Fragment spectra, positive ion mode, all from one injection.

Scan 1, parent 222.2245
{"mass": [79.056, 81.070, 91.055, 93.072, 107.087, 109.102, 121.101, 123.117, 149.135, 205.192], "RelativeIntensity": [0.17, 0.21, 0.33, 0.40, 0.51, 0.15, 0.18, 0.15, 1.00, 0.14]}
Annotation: Ion formula C15H28N+; adduct and structure open. Retention time: 7.4 min.
Annotated peaks: m/z 79.056 C6H7+; m/z 81.070 C6H9+; m/z 91.055 C7H7+; m/z 93.072 C7H9+; m/z 107.087 C8H11+; m/z 109.102 C8H13+; m/z 121.101 C9H13+; m/z 123.117 C9H15+

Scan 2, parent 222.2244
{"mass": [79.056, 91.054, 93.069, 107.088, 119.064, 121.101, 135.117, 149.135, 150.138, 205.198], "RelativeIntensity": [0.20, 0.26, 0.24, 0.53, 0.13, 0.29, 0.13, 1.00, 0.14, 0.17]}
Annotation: Ion formula C15H28N+; adduct and structure open. Retention time: 7.4 min.
Annotated peaks: m/z 79.056 C6H7+; m/z 91.054 C7H7+; m/z 93.069 C7H9+; m/z 107.088 C8H11+; m/z 121.101 C9H13+; m/z 135.117 C10H15+; m/z 205.198 C15H25+

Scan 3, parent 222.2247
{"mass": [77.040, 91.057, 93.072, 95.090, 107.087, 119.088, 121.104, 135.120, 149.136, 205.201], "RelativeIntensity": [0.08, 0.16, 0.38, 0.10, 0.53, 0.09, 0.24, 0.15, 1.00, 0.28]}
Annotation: By mass alone: 121.104 C9H13+, 107.087 C8H11+. Retention time: 7.4 min.

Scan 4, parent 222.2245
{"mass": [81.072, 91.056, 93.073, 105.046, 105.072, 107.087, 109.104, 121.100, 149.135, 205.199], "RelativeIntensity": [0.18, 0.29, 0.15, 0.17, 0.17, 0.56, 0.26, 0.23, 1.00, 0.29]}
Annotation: Precursor loses NH3 to 205.199. By mass alone: 107.087 C8H11+. Retention time: 7.4 min.

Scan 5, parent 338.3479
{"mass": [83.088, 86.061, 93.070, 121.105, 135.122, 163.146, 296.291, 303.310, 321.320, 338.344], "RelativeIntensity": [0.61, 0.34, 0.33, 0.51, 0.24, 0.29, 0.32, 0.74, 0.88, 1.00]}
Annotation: Precursor loses H2O + NH3 to 303.310. By mass alone: 86.061 C4H8NO+, 83.088 C6H11+. Retention time: 7.4 min.

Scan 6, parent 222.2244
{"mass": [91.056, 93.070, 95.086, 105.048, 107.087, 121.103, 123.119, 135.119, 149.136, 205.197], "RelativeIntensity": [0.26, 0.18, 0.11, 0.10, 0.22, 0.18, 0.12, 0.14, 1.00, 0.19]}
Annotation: Ion formula C15H28N+; adduct and structure open. Retention time: 7.4 min.
Annotated peaks: m/z 91.056 C7H7+; m/z 93.070 C7H9+; m/z 95.086 C7H11+; m/z 107.087 C8H11+; m/z 121.103 C9H13+; m/z 135.119 C10H15+; m/z 205.197 C15H25+

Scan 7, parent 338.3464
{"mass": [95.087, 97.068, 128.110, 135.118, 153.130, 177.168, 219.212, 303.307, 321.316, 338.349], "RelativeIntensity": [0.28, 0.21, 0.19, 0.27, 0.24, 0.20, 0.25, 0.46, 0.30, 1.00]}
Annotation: By mass alone: 95.087 C7H11+. Retention time: 7.5 min.

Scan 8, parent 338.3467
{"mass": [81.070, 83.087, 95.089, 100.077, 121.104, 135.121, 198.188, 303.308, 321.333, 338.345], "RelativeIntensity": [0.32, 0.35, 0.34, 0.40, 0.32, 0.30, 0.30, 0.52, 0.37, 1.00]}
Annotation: Precursor loses H2O + NH3 to 303.308. By mass alone: 83.087 C6H11+. Retention time: 7.5 min.

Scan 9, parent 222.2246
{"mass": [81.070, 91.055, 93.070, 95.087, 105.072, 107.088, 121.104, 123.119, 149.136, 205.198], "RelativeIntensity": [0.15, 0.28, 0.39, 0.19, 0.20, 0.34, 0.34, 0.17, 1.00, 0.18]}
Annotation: Ion formula C15H28N+; adduct and structure open. Retention time: 7.5 min.
Annotated peaks: m/z 81.070 C6H9+; m/z 91.055 C7H7+; m/z 93.070 C7H9+; m/z 95.087 C7H11+; m/z 105.072 C8H9+; m/z 107.088 C8H11+; m/z 123.119 C9H15+; m/z 205.198 C15H25+

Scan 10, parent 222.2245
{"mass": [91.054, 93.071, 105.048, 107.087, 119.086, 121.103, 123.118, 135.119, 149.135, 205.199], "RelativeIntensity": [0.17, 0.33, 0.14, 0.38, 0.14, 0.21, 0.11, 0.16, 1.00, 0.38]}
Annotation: Ion formula C15H28N+; adduct and structure open. Retention time: 7.5 min.

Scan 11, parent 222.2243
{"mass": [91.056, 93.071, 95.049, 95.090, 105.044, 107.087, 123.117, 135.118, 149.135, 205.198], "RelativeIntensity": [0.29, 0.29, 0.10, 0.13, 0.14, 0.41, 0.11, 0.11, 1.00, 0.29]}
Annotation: Ion formula probably C15H28N+. This scan alone may not settle the call. Retention time: 7.5 min.
Annotated peaks: m/z 91.056 C7H7+; m/z 93.071 C7H9+; m/z 107.087 C8H11+; m/z 123.117 C9H15+; m/z 135.118 C10H15+; m/z 205.198 C15H25+

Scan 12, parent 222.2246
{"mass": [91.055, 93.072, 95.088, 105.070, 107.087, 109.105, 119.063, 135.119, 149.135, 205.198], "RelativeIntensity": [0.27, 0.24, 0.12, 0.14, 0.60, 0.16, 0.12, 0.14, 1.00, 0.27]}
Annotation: Ion formula probably C15H28N+. This scan alone may not settle the call. Retention time: 7.6 min.
Annotated peaks: m/z 91.055 C7H7+; m/z 93.072 C7H9+; m/z 105.070 C8H9+; m/z 107.087 C8H11+; m/z 135.119 C10H15+; m/z 205.198 C15H25+

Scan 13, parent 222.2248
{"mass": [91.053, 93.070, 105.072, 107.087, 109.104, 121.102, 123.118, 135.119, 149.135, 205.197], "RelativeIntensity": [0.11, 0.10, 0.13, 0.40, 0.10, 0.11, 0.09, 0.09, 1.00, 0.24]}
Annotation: Ion formula C15H28N+; adduct and structure open. Much of the strong signal is not assigned to this ion. Retention time: 7.6 min.

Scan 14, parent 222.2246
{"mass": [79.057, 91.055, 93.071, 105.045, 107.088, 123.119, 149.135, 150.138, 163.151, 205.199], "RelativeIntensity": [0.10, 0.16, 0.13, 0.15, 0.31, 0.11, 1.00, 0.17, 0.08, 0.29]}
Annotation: Ion formula C15H28N+; adduct and structure open. This scan alone may not settle the call. Much of the strong signal is not assigned to this ion. Retention time: 7.6 min.

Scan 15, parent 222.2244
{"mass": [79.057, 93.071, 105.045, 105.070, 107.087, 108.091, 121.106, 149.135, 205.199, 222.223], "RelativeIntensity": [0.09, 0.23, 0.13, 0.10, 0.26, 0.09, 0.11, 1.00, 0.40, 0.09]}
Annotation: Ion formula C15H28N+; adduct and structure open. This scan alone may not settle the call. Much of the strong signal is not assigned to this ion. Retention time: 7.6 min.

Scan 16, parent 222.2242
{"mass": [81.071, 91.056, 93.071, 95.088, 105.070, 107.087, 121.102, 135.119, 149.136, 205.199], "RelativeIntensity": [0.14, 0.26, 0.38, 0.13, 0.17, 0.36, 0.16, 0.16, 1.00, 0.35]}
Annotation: Ion formula C15H28N+; adduct and structure open. Retention time: 7.6 min.
Annotated peaks: m/z 81.071 C6H9+; m/z 91.056 C7H7+; m/z 93.071 C7H9+; m/z 95.088 C7H11+; m/z 105.070 C8H9+; m/z 107.087 C8H11+; m/z 121.102 C9H13+; m/z 135.119 C10H15+

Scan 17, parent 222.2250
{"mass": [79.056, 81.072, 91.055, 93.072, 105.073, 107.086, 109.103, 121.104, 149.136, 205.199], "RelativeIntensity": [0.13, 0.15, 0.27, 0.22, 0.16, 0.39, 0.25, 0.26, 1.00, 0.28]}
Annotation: Ion formula C15H28N+; adduct and structure open. Retention time: 7.7 min.
Annotated peaks: m/z 79.056 C6H7+; m/z 81.072 C6H9+; m/z 91.055 C7H7+; m/z 93.072 C7H9+; m/z 107.086 C8H11+; m/z 109.103 C8H13+; m/z 121.104 C9H13+

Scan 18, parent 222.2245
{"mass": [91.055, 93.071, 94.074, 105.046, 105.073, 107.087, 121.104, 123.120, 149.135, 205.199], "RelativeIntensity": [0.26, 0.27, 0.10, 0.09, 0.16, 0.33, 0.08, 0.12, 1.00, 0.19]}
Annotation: Ion formula C15H28N+; adduct and structure open. This scan alone may not settle the call. Much of the strong signal is not assigned to this ion. Retention time: 7.7 min.

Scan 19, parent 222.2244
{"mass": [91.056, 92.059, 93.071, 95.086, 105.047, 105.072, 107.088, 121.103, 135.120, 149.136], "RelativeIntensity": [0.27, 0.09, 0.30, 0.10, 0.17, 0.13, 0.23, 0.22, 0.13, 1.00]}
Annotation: Ion formula probably C15H28N+. This scan alone may not settle the call. Much of the strong signal is not assigned to this ion. Retention time: 7.7 min.

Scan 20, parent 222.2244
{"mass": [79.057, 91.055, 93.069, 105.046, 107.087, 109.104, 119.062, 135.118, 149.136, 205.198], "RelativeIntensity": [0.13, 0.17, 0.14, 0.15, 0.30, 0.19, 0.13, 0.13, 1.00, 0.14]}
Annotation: Ion formula C15H28N+; adduct and structure open. Much of the strong signal is not assigned to this ion. Retention time: 7.8 min.

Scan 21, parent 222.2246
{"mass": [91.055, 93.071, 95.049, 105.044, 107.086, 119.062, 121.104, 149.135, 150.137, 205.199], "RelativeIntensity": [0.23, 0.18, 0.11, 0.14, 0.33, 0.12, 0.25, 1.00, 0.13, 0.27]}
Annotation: Ion formula probably C15H28N+. This scan alone may not settle the call. Much of the strong signal is not assigned to this ion. Retention time: 7.8 min.

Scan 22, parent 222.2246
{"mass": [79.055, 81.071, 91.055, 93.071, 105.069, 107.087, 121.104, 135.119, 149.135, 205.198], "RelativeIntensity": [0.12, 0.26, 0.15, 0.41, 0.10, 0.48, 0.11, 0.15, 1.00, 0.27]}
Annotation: Ion formula probably C15H28N+. This scan alone may not settle the call. Retention time: 7.8 min.
Annotated peaks: m/z 79.055 C6H7+; m/z 81.071 C6H9+; m/z 91.055 C7H7+; m/z 93.071 C7H9+; m/z 107.087 C8H11+; m/z 135.119 C10H15+; m/z 205.198 C15H25+

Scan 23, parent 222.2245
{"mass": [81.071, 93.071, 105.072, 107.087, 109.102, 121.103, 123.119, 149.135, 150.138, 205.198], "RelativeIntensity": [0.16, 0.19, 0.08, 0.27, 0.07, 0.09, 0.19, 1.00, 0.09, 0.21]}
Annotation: Ion formula C15H28N+; adduct and structure open. Retention time: 7.8 min.
Annotated peaks: m/z 81.071 C6H9+; m/z 93.071 C7H9+; m/z 105.072 C8H9+; m/z 107.087 C8H11+; m/z 109.102 C8H13+; m/z 121.103 C9H13+; m/z 123.119 C9H15+; m/z 205.198 C15H25+

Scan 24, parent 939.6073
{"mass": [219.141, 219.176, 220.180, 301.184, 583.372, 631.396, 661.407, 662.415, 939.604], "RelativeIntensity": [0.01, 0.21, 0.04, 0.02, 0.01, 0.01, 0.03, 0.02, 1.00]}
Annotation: [M+Na]+ of C56H84O10; best candidate, uncertain: CC(C)(C)c1cc(CCC(=O)OCC(CO)(COC(=O)CCc2cc(C(C)(C)C)c(O)c(C(C)(C)C)c2)COC(=O)CCc2cc(C(C)(C)C)c(O)c(C(C)(C)C)c2)cc(C(C)(C)C)c1O. This scan alone may not settle the call. Retention time: 7.9 min.
Candidates for C56H84O10 [M+Na]+, with the chance of each: CC(C)(C)c1cc(CCC(=O)OCC(CO)(COC(=O)CCc2cc(C(C)(C)C)c(O)c(C(C)(C)C)c2)COC(=O)CCc2cc(C(C)(C)C)c(O)c(C(C)(C)C)c2)cc(C(C)(C)C)c1O: 62%; none of these: 38%
Annotated peaks: m/z 219.141 C14H19O2+; m/z 219.176 C15H23O+; m/z 301.184 C19H25O3+; m/z 583.372 C35H51O7+; m/z 631.396 C38H56NaO6+; m/z 661.407 C39H58NaO7+; m/z 939.604 precursor

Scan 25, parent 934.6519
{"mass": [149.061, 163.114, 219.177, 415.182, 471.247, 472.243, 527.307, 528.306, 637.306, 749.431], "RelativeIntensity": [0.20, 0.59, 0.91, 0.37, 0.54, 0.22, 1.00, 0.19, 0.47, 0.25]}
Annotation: Ion formula probably C56H88NO10+. Retention time: 7.9 min.
Annotated peaks: m/z 149.061 C9H9O2+; m/z 163.114 C11H15O+; m/z 219.177 C15H23O+; m/z 527.307 C31H43O7+; m/z 637.306 C36H45O10+; m/z 749.431 C44H61O10+

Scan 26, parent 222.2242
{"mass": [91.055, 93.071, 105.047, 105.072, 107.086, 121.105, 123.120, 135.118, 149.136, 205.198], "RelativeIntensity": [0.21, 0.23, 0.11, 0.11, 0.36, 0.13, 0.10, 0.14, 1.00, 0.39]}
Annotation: Precursor loses NH3 to 205.198. By mass alone: 135.118 C10H15+, 93.071 C7H9+. Retention time: 7.9 min.

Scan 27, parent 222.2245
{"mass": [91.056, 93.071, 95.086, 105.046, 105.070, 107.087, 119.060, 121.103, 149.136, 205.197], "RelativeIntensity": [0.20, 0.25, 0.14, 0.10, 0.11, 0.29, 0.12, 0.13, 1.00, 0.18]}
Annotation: Precursor loses NH3 to 205.197. By mass alone: 121.103 C9H13+, 107.087 C8H11+, 93.071 C7H9+. Retention time: 7.9 min.

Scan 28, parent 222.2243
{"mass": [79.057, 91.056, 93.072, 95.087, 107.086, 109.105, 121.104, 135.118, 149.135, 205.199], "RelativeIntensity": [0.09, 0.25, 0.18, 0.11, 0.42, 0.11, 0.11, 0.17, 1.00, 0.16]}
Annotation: Precursor loses NH3 to 205.199. By mass alone: 135.118 C10H15+, 107.086 C8H11+, 95.087 C7H11+, 93.072 C7H9+. Retention time: 7.9 min.

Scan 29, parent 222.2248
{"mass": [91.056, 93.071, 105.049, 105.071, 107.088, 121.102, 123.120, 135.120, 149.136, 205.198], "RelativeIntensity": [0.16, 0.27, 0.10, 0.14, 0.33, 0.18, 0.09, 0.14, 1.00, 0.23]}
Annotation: Ion formula C15H28N+; adduct and structure open. Retention time: 7.9 min.
Annotated peaks: m/z 91.056 C7H7+; m/z 93.071 C7H9+; m/z 105.071 C8H9+; m/z 107.088 C8H11+; m/z 121.102 C9H13+; m/z 205.198 C15H25+

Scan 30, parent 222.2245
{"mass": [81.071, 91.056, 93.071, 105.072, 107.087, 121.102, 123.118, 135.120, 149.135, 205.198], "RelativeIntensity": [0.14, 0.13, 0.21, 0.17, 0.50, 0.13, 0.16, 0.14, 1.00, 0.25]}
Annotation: Ion formula C15H28N+; adduct and structure open. Retention time: 8.0 min.
Annotated peaks: m/z 81.071 C6H9+; m/z 91.056 C7H7+; m/z 93.071 C7H9+; m/z 105.072 C8H9+; m/z 107.087 C8H11+; m/z 121.102 C9H13+; m/z 123.118 C9H15+; m/z 205.198 C15H25+

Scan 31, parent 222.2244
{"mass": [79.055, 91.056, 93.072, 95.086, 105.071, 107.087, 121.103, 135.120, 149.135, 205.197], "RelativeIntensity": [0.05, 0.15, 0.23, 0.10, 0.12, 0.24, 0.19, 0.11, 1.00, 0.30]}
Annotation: Ion formula C15H28N+; adduct and structure open. Much of the strong signal is not assigned to this ion. Retention time: 8.0 min.

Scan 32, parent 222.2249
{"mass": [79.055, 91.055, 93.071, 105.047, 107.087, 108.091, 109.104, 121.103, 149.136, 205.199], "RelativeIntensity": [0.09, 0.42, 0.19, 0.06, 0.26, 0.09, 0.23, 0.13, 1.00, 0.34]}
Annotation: Precursor loses NH3 to 205.199. By mass alone: 121.103 C9H13+, 107.087 C8H11+, 93.071 C7H9+, 79.055 C6H7+. Retention time: 8.0 min.

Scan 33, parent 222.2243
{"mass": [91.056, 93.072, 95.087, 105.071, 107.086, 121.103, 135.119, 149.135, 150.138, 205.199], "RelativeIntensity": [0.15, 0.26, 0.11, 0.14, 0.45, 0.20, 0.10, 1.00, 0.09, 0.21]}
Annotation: Precursor loses NH3 to 205.199. By mass alone: 135.119 C10H15+, 121.103 C9H13+, 95.087 C7H11+. Retention time: 8.0 min.

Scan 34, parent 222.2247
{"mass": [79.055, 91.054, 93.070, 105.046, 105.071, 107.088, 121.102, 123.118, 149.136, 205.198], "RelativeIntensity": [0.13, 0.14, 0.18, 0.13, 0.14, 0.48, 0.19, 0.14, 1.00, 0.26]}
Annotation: Ion formula C15H28N+; adduct and structure open. Retention time: 8.0 min.
Annotated peaks: m/z 79.055 C6H7+; m/z 91.054 C7H7+; m/z 93.070 C7H9+; m/z 105.071 C8H9+; m/z 107.088 C8H11+; m/z 121.102 C9H13+; m/z 123.118 C9H15+; m/z 205.198 C15H25+

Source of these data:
MS platform: Maxis II HD
Sample: run type: standard; material: eicosanoid lipid standards
Title: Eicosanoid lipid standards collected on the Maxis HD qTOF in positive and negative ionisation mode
Keywords: Eicosanoids, Lipids
